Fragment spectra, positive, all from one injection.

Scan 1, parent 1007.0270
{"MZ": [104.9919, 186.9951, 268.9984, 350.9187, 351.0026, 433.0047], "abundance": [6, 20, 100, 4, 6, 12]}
Probably not a sample metabolite as such: salt cluster ion, C24H36O24Na13+. Estimated probability 0.54. tR 2.8 min.

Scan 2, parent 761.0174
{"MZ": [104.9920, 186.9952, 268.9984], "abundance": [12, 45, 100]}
Probably not a sample metabolite as such: salt cluster ion, C18H27O18Na10+. Estimated probability 0.85. tR 2.8 min.

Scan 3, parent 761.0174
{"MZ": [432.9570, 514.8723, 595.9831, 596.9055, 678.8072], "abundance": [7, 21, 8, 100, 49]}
Probably not a sample metabolite as such: salt cluster ion, C18H27O18Na10+. This scan alone may not settle the call. Estimated probability 0.84. tR 2.8 min.

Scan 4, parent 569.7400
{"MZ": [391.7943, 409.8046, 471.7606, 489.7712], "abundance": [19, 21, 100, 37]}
Reads as inorganic or metal-containing ion. Estimated probability 0.80. tR 2.2 min.

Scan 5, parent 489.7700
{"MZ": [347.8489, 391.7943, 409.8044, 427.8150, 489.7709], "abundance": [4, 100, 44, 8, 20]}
Reads as inorganic or metal-containing ion. Estimated probability 0.80. tR 2.1 min.

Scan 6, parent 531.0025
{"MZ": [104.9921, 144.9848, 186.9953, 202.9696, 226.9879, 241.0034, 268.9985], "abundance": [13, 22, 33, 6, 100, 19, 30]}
Reads as inorganic or metal-containing ion. This scan alone may not settle the call. Estimated probability 0.69. tR 2.7 min.

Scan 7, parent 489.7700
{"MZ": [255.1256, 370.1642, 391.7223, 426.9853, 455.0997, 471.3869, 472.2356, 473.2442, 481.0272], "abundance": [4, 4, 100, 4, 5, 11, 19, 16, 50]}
Reads as inorganic or metal-containing ion. This scan alone may not settle the call. Estimated probability 0.78. tR 2.1 min.

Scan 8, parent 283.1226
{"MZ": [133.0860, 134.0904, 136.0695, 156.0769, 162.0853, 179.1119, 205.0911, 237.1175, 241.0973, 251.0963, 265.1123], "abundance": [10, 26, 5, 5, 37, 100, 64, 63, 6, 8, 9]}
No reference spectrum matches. Formula: undetermined. Neutral losses: CH2O2 to 237.1175. Fragments with one fitting formula: 133.0860 C6H13O3+. tR 2.3 min.

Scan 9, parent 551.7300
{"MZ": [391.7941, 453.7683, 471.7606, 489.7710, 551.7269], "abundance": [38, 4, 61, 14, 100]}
Reads as inorganic or metal-containing ion. Estimated probability 0.80. tR 2.1 min.

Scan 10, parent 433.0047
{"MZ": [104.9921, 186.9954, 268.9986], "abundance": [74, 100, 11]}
Probably not a sample metabolite as such: salt cluster ion, C10H15O10Na6+. Estimated probability 0.87. tR 2.7 min.

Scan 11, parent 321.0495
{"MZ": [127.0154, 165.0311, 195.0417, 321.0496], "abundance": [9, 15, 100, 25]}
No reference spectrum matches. Candidate ion formulas, none certain: C8H19O9P2+ (score 0.58, explains 100%). The first would be C8H18O9P2 as [M+H]+. tR 2.5 min.

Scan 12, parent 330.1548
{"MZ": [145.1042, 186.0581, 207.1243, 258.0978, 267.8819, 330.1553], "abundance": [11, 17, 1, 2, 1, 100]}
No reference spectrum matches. Candidate ion formulas, none certain: C16H28NO2S2+ (score 0.26, explains 63%). tR 2.1 min.

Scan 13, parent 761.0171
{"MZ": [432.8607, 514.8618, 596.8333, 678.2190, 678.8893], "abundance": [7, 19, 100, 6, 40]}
Probably not a sample metabolite as such: salt cluster ion, C18H27O18Na10+. This scan alone may not settle the call. Estimated probability 0.84. tR 2.6 min.

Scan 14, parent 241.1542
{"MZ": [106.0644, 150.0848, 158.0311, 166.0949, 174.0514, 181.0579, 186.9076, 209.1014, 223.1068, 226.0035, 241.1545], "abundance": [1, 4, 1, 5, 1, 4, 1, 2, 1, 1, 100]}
Tentative composition C12H21N2O3+. This scan alone may not settle the call. tR 2.5 min.

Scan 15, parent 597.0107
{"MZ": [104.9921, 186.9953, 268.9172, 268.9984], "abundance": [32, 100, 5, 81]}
Probably not a sample metabolite as such: salt cluster ion, C14H21O14Na8+. Estimated probability 0.94. tR 2.8 min.

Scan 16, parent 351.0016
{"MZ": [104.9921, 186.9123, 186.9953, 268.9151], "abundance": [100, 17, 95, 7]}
Probably not a sample metabolite as such: salt cluster ion, C8H12O8Na5+. Estimated probability 0.97. tR 2.8 min.

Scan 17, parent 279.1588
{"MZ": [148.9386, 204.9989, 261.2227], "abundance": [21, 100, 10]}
Tentative composition C16H23O4+. This scan alone may not settle the call. Much of the strong signal is not assigned to this ion. tR 2.1 min.

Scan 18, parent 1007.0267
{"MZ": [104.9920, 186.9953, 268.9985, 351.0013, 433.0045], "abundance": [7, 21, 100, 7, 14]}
Probably not a sample metabolite as such: salt cluster ion, C24H36O24Na13+. Estimated probability 0.54. tR 2.7 min.

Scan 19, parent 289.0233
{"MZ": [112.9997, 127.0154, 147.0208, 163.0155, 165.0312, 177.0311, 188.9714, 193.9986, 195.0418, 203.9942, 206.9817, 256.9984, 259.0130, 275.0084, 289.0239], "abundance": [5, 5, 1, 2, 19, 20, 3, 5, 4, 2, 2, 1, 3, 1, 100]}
Likely COP1(=O)OCC2(CO1)COP(=O)(OC)OC2 (C7H14O8P2, [M+H]+). Estimated probability 0.78. tR 2.4 min.
Chance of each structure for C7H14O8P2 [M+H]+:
- COP1(=O)OCC2(CO1)COP(=O)(OC)OC2: 0.78
- none of these: 0.22

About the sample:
Acquired on: LTQ Velos ETD
Method: LC-MS/MS lipidomics, positive mode
Run type: pooled QC
Dataset: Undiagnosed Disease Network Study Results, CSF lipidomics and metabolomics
